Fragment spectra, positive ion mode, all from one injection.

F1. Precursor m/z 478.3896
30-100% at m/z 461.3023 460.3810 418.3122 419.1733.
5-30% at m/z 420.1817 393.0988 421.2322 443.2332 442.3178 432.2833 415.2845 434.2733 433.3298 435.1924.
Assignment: Tentative composition C29H52NO4+. Elutes at 32.1 min.

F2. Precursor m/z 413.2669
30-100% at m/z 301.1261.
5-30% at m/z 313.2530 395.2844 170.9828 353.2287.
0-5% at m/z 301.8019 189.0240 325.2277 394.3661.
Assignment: Tentative composition C24H38NaO4+. A better scan would help confirm this. Elutes at 30.6 min.

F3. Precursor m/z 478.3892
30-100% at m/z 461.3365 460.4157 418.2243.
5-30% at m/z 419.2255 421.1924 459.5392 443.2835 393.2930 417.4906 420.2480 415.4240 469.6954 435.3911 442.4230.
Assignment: Tentative composition C29H52NO4+. A better scan would help confirm this. Elutes at 30.6 min.

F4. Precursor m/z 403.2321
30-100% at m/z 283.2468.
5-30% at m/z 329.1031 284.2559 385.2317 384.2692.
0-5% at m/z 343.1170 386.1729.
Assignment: Tentative composition C20H35O8+. A better scan would help confirm this. Elutes at 31.1 min.

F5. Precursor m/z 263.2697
30-100% at m/z 132.1386 [C7H18NO+].
5-30% at m/z 104.9924.
Assignment: Tentative composition C14H35N2O2+. Confidence 0.74. Elutes at 31.7 min.

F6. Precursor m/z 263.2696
30-100% at m/z 132.1386 [C7H18NO+].
5-30% at m/z 104.9923.
Assignment: Tentative composition C14H35N2O2+. Confidence 0.74. Elutes at 30.9 min.

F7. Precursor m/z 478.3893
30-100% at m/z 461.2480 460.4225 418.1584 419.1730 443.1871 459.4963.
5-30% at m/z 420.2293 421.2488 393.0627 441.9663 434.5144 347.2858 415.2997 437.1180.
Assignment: Tentative composition C29H52NO4+. A better scan would help confirm this. Elutes at 31.6 min.

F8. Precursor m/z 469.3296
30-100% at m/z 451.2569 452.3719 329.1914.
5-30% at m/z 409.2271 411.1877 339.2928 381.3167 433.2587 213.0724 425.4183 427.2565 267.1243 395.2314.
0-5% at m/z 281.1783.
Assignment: Tentative composition C28H46NaO4+. Another ion of the same compound would help confirm this. Elutes at 31.0 min.

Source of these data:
Organism: Homo sapiens
Mass spectrometer: LTQ Velos ETD
Study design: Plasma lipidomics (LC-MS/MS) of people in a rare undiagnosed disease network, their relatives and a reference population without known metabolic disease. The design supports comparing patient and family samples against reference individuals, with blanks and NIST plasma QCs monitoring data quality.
Material: blood plasma
Method: LC-MS/MS lipidomics positive mode
Clinical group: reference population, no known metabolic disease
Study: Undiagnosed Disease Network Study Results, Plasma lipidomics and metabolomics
